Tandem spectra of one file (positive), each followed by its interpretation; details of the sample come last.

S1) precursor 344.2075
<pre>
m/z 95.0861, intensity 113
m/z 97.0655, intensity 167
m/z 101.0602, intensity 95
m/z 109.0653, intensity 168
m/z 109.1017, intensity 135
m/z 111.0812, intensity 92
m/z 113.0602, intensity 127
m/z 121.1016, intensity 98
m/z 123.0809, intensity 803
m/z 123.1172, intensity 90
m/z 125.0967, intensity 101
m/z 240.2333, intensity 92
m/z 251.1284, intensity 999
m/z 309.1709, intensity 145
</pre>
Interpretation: Ion C17H30NO6+, likely [M+NH4]+ of C17H26O6; structure open. (p = 0.79). Retention 815 s.
Peak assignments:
309.1709: C17H25O5+ (H2O + NH3 lost)
251.1284: C14H19O4+ (C3H11NO2 lost)
125.0967: C8H13O+
123.1172: C9H15+
121.1016: C9H13+
113.0602: C6H9O2+
111.0812: C7H11O+
109.1017: C8H13+
109.0653: C7H9O+
101.0602: C5H9O2+
97.0655: C6H9O+
95.0861: C7H11+

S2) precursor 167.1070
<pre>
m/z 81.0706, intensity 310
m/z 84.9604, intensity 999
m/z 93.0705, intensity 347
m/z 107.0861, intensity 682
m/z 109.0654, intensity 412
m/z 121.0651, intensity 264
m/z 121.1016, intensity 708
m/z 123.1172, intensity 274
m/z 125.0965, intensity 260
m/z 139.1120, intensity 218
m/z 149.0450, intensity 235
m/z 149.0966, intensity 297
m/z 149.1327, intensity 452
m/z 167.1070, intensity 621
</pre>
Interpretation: Ion C10H15O2+, likely [M+H]+ of C10H14O2; structure open. This scan alone may not settle the call. (p = 0.74). Retention 811 s.
Peak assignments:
167.1070: C10H15O2+ precursor
149.0966: C10H13O+ (H2O lost)
139.1120: C9H15O+ (CO lost)
125.0965: C8H13O+ (C2H2O lost)
123.1172: C9H15+ (CO2 lost)
121.1016: C9H13+ (CH2O2 lost)
121.0651: C8H9O+ (C2H6O lost)
109.0654: C7H9O+ (C3H6O lost)
107.0861: C8H11+ (C2H4O2 lost)
93.0705: C7H9+ (C3H6O2 lost)
81.0706: C6H9+ (C4H6O2 lost)

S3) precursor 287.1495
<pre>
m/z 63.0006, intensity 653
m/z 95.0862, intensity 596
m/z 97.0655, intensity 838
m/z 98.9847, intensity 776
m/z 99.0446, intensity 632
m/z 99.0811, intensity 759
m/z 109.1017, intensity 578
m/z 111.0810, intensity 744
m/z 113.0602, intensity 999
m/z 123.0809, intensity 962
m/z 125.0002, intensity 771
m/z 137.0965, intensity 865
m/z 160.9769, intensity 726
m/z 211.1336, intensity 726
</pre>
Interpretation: Best ion formula, uncertain: C14H23O6+. (p = 0.60). Retention 815 s.
Peak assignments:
211.1336: C12H19O3+ (C2H4O3 lost)
137.0965: C9H13O+
113.0602: C6H9O2+
111.0810: C7H11O+
109.1017: C8H13+
99.0811: C6H11O+
99.0446: C5H7O2+
97.0655: C6H9O+
95.0862: C7H11+

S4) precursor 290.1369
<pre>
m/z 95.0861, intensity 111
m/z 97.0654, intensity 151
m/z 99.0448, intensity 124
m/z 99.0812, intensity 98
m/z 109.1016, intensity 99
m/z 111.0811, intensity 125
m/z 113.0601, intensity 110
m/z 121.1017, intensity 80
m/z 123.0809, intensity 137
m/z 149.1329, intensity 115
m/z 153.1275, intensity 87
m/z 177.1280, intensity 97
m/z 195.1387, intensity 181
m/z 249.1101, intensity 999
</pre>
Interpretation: Best ion formula, uncertain: C14H21NNaO4+. (p = 0.59). Retention 803 s.
Peak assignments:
249.1101: C12H18NaO4+ (C2H3N lost)
195.1387: C12H19O2+ (C2H2NNaO2 lost)
177.1280: C12H17O+
153.1275: C10H17O+
149.1329: C11H17+
121.1017: C9H13+
113.0601: C6H9O2+
111.0811: C7H11O+
109.1016: C8H13+
99.0812: C6H11O+
99.0448: C5H7O2+
97.0654: C6H9O+
95.0861: C7H11+

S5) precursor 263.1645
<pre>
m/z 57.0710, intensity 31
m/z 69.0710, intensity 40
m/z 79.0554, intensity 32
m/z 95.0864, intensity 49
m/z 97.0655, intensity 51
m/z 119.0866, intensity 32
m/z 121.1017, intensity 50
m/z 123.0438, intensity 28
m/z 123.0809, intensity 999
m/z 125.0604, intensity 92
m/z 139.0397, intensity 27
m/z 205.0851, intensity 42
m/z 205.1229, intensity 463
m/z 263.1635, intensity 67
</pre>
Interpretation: Ion formula C16H23O3+; adduct and structure open. This scan alone may not settle the call. (p = 0.94). Retention 809 s.
Peak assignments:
263.1635: C16H23O3+ precursor
205.1229: C13H17O2+ (C3H6O lost)
125.0604: C7H9O2+
121.1017: C9H13+
97.0655: C6H9O+
95.0864: C7H11+
69.0710: C5H9+

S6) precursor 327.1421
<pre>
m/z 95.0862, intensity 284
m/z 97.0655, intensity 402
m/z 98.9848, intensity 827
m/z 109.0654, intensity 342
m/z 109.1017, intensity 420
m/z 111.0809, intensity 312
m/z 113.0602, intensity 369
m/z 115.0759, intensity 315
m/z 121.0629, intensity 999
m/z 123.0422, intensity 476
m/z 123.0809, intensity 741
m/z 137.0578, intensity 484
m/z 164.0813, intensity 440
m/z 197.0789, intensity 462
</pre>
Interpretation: By mass alone: 109.1017 C8H13+, 97.0655 C6H9O+, 95.0862 C7H11+. Retention 812 s.

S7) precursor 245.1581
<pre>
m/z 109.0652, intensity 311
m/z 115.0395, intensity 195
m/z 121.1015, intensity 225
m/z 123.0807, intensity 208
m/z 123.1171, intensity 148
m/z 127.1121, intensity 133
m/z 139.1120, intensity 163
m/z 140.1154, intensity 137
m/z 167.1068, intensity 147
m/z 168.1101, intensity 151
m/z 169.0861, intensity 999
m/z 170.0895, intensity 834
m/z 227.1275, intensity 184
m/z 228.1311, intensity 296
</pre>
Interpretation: Mass differences fit NH3 to 228.1311. By mass alone: 123.1171 C9H15+. Retention 803 s.

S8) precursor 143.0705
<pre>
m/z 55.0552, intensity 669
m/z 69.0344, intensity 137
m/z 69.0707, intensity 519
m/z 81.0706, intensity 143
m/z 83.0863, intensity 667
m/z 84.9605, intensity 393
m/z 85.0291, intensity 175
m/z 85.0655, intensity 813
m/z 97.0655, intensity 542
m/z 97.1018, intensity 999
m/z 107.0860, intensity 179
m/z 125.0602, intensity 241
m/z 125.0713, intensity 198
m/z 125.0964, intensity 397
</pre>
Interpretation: Ion formula C7H11O3+; adduct and structure open. (p = 1.00). Retention 809 s.
Peak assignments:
125.0602: C7H9O2+ (H2O lost)
97.0655: C6H9O+ (CH2O2 lost)
85.0655: C5H9O+ (C2H2O2 lost)
85.0291: C4H5O2+ (C3H6O lost)
81.0706: C6H9+ (CH2O3 lost)
69.0707: C5H9+ (C2H2O3 lost)
69.0344: C4H5O+ (C3H6O2 lost)
55.0552: C4H7+ (C3H4O3 lost)

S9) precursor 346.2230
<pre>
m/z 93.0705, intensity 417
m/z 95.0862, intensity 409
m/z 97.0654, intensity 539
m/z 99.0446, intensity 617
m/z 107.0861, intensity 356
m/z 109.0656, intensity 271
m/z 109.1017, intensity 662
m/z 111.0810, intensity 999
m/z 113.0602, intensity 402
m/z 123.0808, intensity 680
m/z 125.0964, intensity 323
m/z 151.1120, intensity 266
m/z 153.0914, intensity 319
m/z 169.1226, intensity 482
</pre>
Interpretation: Ion C17H32NO6+, likely [M+NH4]+ of C17H28O6; structure open. (p = 0.86). Retention 800 s.
Peak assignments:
169.1226: C10H17O2+
153.0914: C9H13O2+
151.1120: C10H15O+
125.0964: C8H13O+
113.0602: C6H9O2+
111.0810: C7H11O+
109.1017: C8H13+
109.0656: C7H9O+
107.0861: C8H11+
99.0446: C5H7O2+
97.0654: C6H9O+
95.0862: C7H11+
93.0705: C7H9+

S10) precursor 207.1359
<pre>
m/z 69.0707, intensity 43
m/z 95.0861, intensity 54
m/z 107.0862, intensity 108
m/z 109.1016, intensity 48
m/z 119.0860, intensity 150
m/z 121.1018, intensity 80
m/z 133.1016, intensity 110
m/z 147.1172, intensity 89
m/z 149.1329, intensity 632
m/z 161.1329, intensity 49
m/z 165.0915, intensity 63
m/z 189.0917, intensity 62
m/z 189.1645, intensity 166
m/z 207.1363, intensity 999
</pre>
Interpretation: Tentative formulas, best first: C11H20NaO2+ (score 0.10, explains 76%). By mass alone: 133.1016 C10H13+, 109.1016 C8H13+, 95.0861 C7H11+, 69.0707 C5H9+. Retention 818 s.

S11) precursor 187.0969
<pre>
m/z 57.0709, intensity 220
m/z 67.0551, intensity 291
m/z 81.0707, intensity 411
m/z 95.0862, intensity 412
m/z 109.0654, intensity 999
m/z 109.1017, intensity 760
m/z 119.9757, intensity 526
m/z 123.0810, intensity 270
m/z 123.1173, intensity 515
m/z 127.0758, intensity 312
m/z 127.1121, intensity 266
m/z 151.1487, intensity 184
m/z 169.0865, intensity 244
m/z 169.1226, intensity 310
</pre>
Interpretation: Ion C9H15O4+, likely [M+H]+ of C9H14O4; structure open. (p = 0.88). Retention 800 s.
Peak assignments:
169.0865: C9H13O3+ (H2O lost)
127.0758: C7H11O2+ (C2H4O2 lost)
109.1017: C8H13+ (CH2O4 lost)
109.0654: C7H9O+ (C2H6O3 lost)
95.0862: C7H11+ (C2H4O4 lost)
81.0707: C6H9+
67.0551: C5H7+
57.0709: C4H9+

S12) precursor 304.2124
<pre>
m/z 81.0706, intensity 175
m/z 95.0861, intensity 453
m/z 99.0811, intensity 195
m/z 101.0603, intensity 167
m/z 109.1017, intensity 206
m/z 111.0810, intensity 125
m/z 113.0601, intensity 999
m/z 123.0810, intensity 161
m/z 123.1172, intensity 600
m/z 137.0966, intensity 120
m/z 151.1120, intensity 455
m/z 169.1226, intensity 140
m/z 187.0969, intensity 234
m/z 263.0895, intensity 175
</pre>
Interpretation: Tentative formulas, best first: C15H30NO5+ (score 0.81, explains 92%). Under C15H30NO5+: main product ions: 187.0969 C9H15O4+, 169.1226 C10H17O2+, 151.1120 C10H15O+, 137.0966 C9H13O+, 123.1172 C9H15+, 113.0601 C6H9O2+, 111.0810 C7H11O+, 109.1017 C8H13+, 101.0603 C5H9O2+, 99.0811 C6H11O+, 95.0861 C7H11+, 81.0706 C6H9+. Retention 811 s.

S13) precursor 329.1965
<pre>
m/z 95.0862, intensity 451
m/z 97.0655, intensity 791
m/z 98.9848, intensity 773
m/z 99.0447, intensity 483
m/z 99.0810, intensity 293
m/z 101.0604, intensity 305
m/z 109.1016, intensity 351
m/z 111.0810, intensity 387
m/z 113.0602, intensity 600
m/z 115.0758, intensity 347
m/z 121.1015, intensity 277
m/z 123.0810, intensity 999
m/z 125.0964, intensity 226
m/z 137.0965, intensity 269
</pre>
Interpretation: Ion C17H29O6+, likely [M+H]+ of C17H28O6; structure open. (p = 0.84). Retention 814 s.
Peak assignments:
137.0965: C9H13O+
125.0964: C8H13O+
121.1015: C9H13+
115.0758: C6H11O2+
113.0602: C6H9O2+
111.0810: C7H11O+
109.1016: C8H13+
101.0604: C5H9O2+
99.0810: C6H11O+
99.0447: C5H7O2+
97.0655: C6H9O+
95.0862: C7H11+

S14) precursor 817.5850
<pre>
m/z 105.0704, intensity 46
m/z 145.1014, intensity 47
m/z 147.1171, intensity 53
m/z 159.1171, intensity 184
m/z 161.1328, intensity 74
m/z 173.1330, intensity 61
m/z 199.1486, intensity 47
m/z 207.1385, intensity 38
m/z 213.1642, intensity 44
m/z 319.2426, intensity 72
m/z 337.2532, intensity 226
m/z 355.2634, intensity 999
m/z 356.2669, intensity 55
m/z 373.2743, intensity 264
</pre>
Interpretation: Ion formula C48H81O10+; adduct and structure open. Retention 821 s.

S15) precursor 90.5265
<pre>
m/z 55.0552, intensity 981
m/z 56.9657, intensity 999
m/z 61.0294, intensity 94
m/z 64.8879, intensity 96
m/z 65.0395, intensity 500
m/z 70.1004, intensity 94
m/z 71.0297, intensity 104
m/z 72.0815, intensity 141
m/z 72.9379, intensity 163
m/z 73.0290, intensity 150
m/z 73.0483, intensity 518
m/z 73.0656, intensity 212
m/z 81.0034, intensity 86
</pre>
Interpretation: No confident match or formula. Retention 822 s.

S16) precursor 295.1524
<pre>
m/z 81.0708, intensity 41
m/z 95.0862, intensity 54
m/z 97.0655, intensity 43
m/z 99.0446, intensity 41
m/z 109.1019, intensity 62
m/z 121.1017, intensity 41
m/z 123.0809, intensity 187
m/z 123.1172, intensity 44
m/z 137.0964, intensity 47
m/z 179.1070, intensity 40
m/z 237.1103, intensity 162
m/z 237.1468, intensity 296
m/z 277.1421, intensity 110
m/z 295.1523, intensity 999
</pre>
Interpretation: Best ion formula, uncertain: C14H24NaO5+. (p = 0.62). Retention 822 s.
Peak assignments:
295.1523: C14H24NaO5+ precursor
277.1421: C14H22NaO4+ (H2O lost)
237.1468: C12H22NaO3+ (C2H2O2 lost)
237.1103: C11H18NaO4+ (C3H6O lost)
179.1070: C11H15O2+
137.0964: C9H13O+
123.1172: C9H15+
121.1017: C9H13+
109.1019: C8H13+
99.0446: C5H7O2+
97.0655: C6H9O+
95.0862: C7H11+
81.0708: C6H9+

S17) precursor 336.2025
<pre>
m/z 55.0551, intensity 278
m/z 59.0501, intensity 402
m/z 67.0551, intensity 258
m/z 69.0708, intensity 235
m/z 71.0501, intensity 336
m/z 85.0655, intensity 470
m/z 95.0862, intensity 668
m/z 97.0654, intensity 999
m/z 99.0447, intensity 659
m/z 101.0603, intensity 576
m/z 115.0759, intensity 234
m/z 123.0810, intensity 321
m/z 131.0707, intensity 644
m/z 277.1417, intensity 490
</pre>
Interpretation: Ion C15H30NO7+, likely [M+NH4]+ of C15H26O7; structure open. (p = 0.83). Retention 814 s.
Peak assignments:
131.0707: C6H11O3+
115.0759: C6H11O2+
101.0603: C5H9O2+
99.0447: C5H7O2+
97.0654: C6H9O+
95.0862: C7H11+
85.0655: C5H9O+
71.0501: C4H7O+
69.0708: C5H9+
67.0551: C5H7+
59.0501: C3H7O+
55.0551: C4H7+

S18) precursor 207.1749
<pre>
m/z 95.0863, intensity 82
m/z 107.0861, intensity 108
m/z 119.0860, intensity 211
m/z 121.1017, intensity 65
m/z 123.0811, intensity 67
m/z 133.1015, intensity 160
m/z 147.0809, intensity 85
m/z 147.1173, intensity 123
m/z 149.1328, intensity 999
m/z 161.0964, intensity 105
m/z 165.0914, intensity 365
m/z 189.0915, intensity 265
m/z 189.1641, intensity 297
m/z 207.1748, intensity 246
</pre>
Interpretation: Ion C14H23O+, likely [M+H]+ of C14H22O; structure open. (p = 0.72). Retention 814 s.
Possible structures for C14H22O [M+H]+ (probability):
alpha-Irone, CC(=O)C=CC1C(C)=CCC(C)C1(C)C 19%
CCC1=CCCC(C)(C)C1C=CC(C)=O 4%
4-(2,6,6-trimethylcyclohexen-1-yl)pent-3-en-2-one, CC(=O)C=C(C)C1=C(C)CCCC1(C)C 3%
none of these 74%
Peak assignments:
207.1748: C14H23O+ precursor
189.1641: C14H21+ (H2O lost)
149.1328: C11H17+ (C3H6O lost)
147.1173: C11H15+ (C3H8O lost)
133.1015: C10H13+ (C4H10O lost)
121.1017: C9H13+ (C5H10O lost)
119.0860: C9H11+ (C5H12O lost)
107.0861: C8H11+
95.0863: C7H11+

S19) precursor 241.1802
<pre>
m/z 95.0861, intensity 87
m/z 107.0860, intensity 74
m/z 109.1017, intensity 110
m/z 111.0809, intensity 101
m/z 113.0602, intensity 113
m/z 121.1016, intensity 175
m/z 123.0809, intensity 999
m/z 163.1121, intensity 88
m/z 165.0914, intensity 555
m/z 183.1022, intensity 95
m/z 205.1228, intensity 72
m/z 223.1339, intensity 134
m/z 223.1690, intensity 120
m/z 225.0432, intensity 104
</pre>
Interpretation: Ion C14H25O3+, likely [M+H]+ of C14H24O3; structure open. (p = 0.79). Retention 806 s.
Peak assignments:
183.1022: C10H15O3+ (C4H10 lost)
163.1121: C11H15O+ (C3H10O2 lost)
121.1016: C9H13+
113.0602: C6H9O2+
111.0809: C7H11O+
109.1017: C8H13+
107.0860: C8H11+
95.0861: C7H11+

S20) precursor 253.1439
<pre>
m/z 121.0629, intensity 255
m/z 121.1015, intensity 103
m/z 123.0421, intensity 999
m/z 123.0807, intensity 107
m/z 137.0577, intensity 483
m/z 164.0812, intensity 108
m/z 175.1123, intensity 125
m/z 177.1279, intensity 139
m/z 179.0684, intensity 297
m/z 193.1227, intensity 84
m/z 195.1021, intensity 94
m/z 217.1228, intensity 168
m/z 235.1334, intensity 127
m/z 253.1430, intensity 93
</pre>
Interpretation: Ion formula C14H21O4+; adduct and structure open. This scan alone may not settle the call. Some main peaks are unassigned, so the spectrum may be mixed. Retention 809 s.

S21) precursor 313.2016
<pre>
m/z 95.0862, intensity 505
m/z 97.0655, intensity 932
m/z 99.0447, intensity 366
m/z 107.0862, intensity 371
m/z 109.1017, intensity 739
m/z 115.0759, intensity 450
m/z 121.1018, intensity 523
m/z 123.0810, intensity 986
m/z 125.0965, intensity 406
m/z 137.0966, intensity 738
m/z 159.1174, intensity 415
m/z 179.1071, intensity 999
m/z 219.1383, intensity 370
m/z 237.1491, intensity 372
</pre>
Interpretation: Ion C17H29O5+, likely [M+H]+ of C17H28O5; structure open. (p = 0.84). Retention 819 s.
Peak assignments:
237.1491: C14H21O3+ (C3H8O2 lost)
219.1383: C14H19O2+ (C3H10O3 lost)
179.1071: C11H15O2+
159.1174: C12H15+
137.0966: C9H13O+
125.0965: C8H13O+
121.1018: C9H13+
115.0759: C6H11O2+
109.1017: C8H13+
107.0862: C8H11+
99.0447: C5H7O2+
97.0655: C6H9O+
95.0862: C7H11+

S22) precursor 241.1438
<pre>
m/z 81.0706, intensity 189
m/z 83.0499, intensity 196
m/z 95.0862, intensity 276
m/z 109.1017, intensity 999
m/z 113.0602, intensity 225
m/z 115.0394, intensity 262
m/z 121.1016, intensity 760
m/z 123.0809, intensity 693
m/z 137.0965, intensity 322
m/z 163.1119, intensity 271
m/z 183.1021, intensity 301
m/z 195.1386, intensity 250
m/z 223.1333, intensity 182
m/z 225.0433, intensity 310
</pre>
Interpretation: Ion C13H21O4+, likely [M+H]+ of C13H20O4; structure open. (p = 0.77). Retention 817 s.
Peak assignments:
223.1333: C13H19O3+ (H2O lost)
195.1386: C12H19O2+ (CH2O2 lost)
183.1021: C10H15O3+ (C3H6O lost)
163.1119: C11H15O+ (C2H6O3 lost)
137.0965: C9H13O+
121.1016: C9H13+
115.0394: C5H7O3+
113.0602: C6H9O2+
109.1017: C8H13+
95.0862: C7H11+
83.0499: C5H7O+
81.0706: C6H9+

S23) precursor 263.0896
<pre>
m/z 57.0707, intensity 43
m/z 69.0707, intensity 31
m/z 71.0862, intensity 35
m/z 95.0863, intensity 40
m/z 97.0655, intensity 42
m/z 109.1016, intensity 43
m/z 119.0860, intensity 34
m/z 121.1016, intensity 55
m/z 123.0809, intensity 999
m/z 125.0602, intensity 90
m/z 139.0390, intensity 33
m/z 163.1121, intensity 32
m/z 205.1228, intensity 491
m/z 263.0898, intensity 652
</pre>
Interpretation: Ion C12H16NaO5+, likely [M+Na]+ of C12H16O5; structure open. (p = 0.78). Retention 810 s.
Peak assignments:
263.0898: C12H16NaO5+ precursor
125.0602: C7H9O2+
121.1016: C9H13+
109.1016: C8H13+
97.0655: C6H9O+
57.0707: C4H9+

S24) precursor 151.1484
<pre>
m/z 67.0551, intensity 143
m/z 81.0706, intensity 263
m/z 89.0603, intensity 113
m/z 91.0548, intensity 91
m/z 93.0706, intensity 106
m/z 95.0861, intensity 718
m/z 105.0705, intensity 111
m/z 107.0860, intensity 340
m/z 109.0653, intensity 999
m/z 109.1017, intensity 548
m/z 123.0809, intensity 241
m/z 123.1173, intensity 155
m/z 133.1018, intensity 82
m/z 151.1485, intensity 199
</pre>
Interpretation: Ion formula C11H19+; adduct and structure open. (p = 1.00). Retention 819 s.
Peak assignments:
151.1485: C11H19+ precursor
123.1173: C9H15+ (C2H4 lost)
109.1017: C8H13+ (C3H6 lost)
107.0860: C8H11+ (C3H8 lost)
95.0861: C7H11+ (C4H8 lost)
93.0706: C7H9+ (C4H10 lost)
81.0706: C6H9+ (C5H10 lost)
67.0551: C5H7+ (C6H12 lost)

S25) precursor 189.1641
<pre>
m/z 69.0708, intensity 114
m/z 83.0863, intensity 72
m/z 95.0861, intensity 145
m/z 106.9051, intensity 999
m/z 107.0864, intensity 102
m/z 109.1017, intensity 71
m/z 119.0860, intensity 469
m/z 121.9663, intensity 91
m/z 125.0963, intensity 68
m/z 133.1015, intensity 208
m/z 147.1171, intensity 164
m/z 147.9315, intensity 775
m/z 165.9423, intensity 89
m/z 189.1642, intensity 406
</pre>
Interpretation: Best ion formula, uncertain: C14H21+. Some main peaks are unassigned, so the spectrum may be mixed. Retention 816 s.

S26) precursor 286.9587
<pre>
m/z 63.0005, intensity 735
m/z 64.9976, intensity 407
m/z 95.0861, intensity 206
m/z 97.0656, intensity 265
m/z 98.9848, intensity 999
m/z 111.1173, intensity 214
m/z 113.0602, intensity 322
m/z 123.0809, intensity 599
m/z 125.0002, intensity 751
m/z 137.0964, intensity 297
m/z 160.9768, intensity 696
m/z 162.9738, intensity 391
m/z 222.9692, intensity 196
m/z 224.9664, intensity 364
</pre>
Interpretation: Best ion formula, uncertain: C6H13Cl3O4P+. What was isolated is the M+2 isotope of that ion. Retention 812 s.

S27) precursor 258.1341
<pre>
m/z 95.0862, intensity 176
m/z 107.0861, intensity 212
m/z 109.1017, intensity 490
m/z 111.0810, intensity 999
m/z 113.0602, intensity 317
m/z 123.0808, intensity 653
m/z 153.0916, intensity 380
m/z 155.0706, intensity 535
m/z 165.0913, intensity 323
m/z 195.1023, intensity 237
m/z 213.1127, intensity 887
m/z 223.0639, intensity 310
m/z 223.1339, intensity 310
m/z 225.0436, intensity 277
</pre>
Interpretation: Best ion formula, uncertain: C12H20NO5+. (p = 0.65). Retention 808 s.
Peak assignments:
213.1127: C11H17O4+ (CH3NO lost)
195.1023: C11H15O3+ (CH5NO2 lost)
165.0913: C10H13O2+ (C2H7NO3 lost)
155.0706: C8H11O3+
153.0916: C9H13O2+
113.0602: C6H9O2+
111.0810: C7H11O+
109.1017: C8H13+
107.0861: C8H11+
95.0862: C7H11+

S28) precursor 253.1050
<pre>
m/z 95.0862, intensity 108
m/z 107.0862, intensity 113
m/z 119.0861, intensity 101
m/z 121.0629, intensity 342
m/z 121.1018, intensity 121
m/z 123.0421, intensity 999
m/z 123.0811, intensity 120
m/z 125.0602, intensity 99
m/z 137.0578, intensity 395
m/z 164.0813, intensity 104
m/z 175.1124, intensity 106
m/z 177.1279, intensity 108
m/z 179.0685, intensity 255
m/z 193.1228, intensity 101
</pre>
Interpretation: Ion C11H18NaO5+, likely [M+Na]+ of C11H18O5; structure open. (p = 0.80). Retention 812 s.
Peak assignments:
179.0685: C8H12NaO3+ (C3H6O2 lost)
137.0578: C6H10NaO2+
125.0602: C7H9O2+
123.0421: C5H8NaO2+
121.1018: C9H13+
121.0629: C6H10NaO+
119.0861: C9H11+
107.0862: C8H11+
95.0862: C7H11+

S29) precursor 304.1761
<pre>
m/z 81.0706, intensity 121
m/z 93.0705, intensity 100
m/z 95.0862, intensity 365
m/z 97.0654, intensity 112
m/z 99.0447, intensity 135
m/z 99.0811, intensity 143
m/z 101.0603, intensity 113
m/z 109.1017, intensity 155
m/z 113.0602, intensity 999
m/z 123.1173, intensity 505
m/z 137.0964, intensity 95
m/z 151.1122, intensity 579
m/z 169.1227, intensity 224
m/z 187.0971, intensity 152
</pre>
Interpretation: Best ion formula, uncertain: C14H26NO6+. (p = 0.82). Retention 813 s.
Peak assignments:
187.0971: C9H15O4+
169.1227: C10H17O2+
151.1122: C10H15O+
137.0964: C9H13O+
123.1173: C9H15+
113.0602: C6H9O2+
109.1017: C8H13+
101.0603: C5H9O2+
99.0811: C6H11O+
99.0447: C5H7O2+
97.0654: C6H9O+
95.0862: C7H11+
93.0705: C7H9+
81.0706: C6H9+

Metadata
Source given for the study: C57BL/6
Instrument: Q-Exactive
Study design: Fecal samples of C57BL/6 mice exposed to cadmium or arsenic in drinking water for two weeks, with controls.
Method: nanoLC Q-Exactive positive DDA
Title: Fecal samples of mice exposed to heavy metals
